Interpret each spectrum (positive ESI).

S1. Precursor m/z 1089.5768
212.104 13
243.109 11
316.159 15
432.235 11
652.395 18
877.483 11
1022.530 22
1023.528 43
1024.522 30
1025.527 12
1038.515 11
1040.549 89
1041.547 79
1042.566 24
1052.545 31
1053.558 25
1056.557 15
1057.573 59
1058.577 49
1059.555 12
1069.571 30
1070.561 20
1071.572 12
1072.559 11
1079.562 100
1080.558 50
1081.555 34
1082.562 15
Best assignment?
Losses from the precursor: NH3 to 1072.559, H2O to 1071.572, HF to 1069.571, 2 H2O to 1053.558. Eluted at 5.5 min.

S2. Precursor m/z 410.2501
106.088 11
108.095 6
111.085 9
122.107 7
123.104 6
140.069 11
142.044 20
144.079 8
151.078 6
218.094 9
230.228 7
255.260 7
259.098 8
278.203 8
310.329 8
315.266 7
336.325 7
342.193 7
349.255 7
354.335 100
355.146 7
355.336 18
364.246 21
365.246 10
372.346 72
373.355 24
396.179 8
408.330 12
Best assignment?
Losses from the precursor: CH2O2 to 364.246. Small ions: 106.088 C4H12NO2+. Eluted at 5.5 min.

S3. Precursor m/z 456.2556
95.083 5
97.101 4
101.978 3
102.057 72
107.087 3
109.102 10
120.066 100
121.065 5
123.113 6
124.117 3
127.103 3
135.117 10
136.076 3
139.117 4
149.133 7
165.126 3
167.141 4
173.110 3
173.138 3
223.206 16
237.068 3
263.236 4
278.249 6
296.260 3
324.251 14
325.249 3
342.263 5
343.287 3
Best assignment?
Small ions: 149.133 C11H17+, 120.066 C4H10NO3+, 109.102 C8H13+. Eluted at 5.7 min.

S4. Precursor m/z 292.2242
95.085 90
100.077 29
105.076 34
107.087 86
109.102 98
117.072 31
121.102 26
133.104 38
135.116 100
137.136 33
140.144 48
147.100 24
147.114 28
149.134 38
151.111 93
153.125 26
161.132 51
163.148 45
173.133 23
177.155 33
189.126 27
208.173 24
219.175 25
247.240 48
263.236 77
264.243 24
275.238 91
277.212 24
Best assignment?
Candidate ion formulas, none certain: C18H30NO2+, score 0.18. Small ions: 140.144 C9H18N+, 109.102 C8H13+. Eluted at 5.7 min.

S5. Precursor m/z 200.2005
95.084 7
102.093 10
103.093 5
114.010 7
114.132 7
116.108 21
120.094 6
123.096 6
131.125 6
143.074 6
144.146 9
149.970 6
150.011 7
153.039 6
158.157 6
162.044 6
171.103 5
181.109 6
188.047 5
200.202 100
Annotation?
Ion C12H26NO+, likely [M+H]+ of C12H25NO; structure open. Eluted at 5.8 min.

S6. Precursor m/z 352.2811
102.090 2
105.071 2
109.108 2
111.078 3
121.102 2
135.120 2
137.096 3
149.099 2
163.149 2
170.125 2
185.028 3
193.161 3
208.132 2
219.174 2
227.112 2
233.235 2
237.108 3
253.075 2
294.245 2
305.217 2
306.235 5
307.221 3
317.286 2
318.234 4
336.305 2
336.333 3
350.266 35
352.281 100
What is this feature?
Small ions: 163.149 C12H19+, 121.102 C9H13+, 105.071 C8H9+. Eluted at 5.9 min.

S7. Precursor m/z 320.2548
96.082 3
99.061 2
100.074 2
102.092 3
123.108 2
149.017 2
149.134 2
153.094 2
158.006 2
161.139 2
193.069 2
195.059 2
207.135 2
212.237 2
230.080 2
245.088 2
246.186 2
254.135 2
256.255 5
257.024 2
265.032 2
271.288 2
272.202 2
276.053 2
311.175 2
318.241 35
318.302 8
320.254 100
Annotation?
Small ions: 96.082 C6H10N+. Eluted at 5.9 min.

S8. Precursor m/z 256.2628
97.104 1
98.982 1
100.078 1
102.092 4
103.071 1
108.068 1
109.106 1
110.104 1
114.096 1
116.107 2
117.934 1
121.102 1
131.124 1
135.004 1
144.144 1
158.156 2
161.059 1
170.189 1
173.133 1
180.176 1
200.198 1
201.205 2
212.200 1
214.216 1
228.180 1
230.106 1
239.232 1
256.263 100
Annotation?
Ion C16H34NO+, likely [M+H]+ of C16H33NO; structure open. Eluted at 5.9 min.

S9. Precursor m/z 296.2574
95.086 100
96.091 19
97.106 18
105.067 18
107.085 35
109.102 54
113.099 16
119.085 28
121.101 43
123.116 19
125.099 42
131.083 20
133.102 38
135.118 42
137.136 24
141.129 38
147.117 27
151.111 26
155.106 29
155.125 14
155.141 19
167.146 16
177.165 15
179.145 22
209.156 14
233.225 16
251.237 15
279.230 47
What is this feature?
Tentative composition C18H34NO2+. Confidence 0.81. Eluted at 5.9 min.
Assigned peaks: m/z 95.086 C7H11+; m/z 107.085 C8H11+; m/z 109.102 C8H13+; m/z 119.085 C9H11+; m/z 121.101 C9H13+; m/z 123.116 C9H15+; m/z 133.102 C10H13+; m/z 135.118 C10H15+; m/z 141.129 C9H17O+; m/z 147.117 C11H15+; m/z 177.165 C13H21+; m/z 209.156 C13H21O2+ (loss of C5H13N); m/z 233.225 C17H29+ (loss of CH5NO2); m/z 251.237 C17H31O+ (loss of CH3NO)

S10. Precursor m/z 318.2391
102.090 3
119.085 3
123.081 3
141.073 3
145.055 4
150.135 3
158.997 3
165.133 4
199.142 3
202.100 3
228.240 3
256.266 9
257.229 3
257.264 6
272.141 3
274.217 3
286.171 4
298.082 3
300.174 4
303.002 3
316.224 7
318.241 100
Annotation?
Tentative composition C18H33NNaO2+. This ion alone may not settle the call. Eluted at 5.9 min.

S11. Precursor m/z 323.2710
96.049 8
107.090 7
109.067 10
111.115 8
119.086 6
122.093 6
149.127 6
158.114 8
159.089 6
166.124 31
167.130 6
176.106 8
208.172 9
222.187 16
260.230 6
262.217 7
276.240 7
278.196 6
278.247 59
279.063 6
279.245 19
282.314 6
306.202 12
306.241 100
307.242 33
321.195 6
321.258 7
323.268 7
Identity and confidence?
Small ions: 166.124 C10H16NO+, 149.127 C6H17N2O2+, 119.086 C9H11+. Eluted at 6.2 min.

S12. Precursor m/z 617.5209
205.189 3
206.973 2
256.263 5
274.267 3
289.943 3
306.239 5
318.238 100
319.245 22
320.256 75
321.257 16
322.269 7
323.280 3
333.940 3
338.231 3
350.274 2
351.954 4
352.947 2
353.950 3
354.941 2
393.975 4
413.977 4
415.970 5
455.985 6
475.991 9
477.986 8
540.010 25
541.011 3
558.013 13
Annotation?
Tentative composition C36H70N2NaO4+. Confidence 0.77. Eluted at 6.2 min.
Assigned peaks: m/z 256.263 C16H34NO+; m/z 306.239 C17H33NNaO2+; m/z 318.238 C18H33NNaO2+; m/z 319.245 C24H31+; m/z 320.256 C18H35NNaO2+

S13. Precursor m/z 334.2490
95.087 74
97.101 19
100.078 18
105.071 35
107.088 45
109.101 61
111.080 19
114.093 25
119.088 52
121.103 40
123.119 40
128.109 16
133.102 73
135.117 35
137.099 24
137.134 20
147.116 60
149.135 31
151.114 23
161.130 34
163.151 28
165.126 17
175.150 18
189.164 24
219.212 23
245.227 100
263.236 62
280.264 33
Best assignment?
Candidate ion formulas, none certain: C19H32N3O2+, score 0.27. Small ions: 137.134 C10H17+, 133.102 C10H13+, 121.103 C9H13+, 114.093 C6H12NO+, 105.071 C8H9+, 97.101 C7H13+, 95.087 C7H11+. Eluted at 6.2 min.

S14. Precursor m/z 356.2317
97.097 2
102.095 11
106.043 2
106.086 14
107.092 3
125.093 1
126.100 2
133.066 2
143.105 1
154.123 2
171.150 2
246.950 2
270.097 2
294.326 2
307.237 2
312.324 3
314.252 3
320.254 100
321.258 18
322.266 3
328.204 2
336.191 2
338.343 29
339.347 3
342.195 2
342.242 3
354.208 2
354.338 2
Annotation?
Losses from the precursor: HCl to 320.254. Small ions: 106.086 C4H12NO2+. Eluted at 6.2 min.

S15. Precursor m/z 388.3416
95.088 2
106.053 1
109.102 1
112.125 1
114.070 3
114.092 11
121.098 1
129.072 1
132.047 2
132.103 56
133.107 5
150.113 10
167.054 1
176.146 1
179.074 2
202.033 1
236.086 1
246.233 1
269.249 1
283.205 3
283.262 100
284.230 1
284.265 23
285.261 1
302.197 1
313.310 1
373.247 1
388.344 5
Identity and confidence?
Likely 2-[bis(2-hydroxyethyl)amino]ethyl hexadecanoate, CCCCCCCCCCCCCCCC(=O)OCCN(CCO)CCO or a close isomer (C22H45NO4, [M+H]+). Class: Fatty Acyls. Confidence 0.71. Eluted at 6.2 min.
Assigned peaks: m/z 114.092 C6H12NO+; m/z 132.103 C6H14NO2+; m/z 150.113 C6H16NO3+; m/z 283.262 C18H35O2+; m/z 388.344 precursor
Structure candidates for C22H45NO4 [M+H]+, most likely first: 2-[bis(2-hydroxyethyl)amino]ethyl hexadecanoate, CCCCCCCCCCCCCCCC(=O)OCCN(CCO)CCO (0.71); something else (0.29)

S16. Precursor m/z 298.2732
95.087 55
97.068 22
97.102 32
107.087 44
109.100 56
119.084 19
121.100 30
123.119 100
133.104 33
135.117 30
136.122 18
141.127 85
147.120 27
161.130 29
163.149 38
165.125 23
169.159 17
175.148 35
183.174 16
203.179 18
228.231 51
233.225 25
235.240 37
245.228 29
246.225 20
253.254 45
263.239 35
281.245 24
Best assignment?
Ion formula C18H36NO2+; adduct and structure open. Eluted at 6.3 min.

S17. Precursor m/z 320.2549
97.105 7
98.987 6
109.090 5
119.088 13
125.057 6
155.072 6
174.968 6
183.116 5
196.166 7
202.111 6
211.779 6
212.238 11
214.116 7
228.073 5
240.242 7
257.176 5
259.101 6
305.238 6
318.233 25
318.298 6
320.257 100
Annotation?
Tentative composition C18H35NNaO2+. This ion alone may not settle the call. Eluted at 6.4 min.

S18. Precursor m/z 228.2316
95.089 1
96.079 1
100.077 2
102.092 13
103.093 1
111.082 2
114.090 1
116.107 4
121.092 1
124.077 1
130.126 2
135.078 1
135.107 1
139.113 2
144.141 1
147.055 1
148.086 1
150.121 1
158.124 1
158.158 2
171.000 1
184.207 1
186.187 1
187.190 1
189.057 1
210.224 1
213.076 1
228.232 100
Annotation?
Tentatively NN-Dimethyllauramide, CCCCCCCCCCCC(=O)N(C)C or a related isomer (C14H29NO, [M+H]+). Class: Fatty Acyls. Confidence 0.60. Eluted at 6.4 min.
Assigned peaks: m/z 100.077 C5H10NO+; m/z 102.092 C5H12NO+; m/z 116.107 C6H14NO+; m/z 184.207 C12H26N+ (loss of C2H4O); m/z 186.187 C11H24NO+ (loss of C3H6); m/z 210.224 C14H28N+ (loss of H2O); m/z 228.232 precursor
Structure candidates for C14H29NO [M+H]+, most likely first: NN-Dimethyllauramide, CCCCCCCCCCCC(=O)N(C)C (0.60); Tetradecanamide, CCCCCCCCCCCCCC(N)=O (0.05); something else (0.35)

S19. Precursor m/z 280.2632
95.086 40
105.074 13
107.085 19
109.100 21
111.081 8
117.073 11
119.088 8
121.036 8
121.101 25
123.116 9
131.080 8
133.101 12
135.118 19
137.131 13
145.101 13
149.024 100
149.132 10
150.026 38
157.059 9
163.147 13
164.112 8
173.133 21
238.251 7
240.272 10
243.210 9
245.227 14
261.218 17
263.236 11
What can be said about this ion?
Tentative composition C18H34NO+. Some main peaks are unassigned, so the spectrum may be mixed. Eluted at 6.4 min.

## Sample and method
Organism or sample type: Bacillus subtilis
Instrument: maXis
Study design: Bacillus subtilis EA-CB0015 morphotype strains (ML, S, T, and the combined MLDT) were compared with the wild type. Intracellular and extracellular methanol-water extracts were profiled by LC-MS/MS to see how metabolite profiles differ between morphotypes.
Run type: standard
Strain: EA-CB0015
Project: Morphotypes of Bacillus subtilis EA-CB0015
Keywords: Bacillus subtilis, Morphotype B. subtilis
Accession: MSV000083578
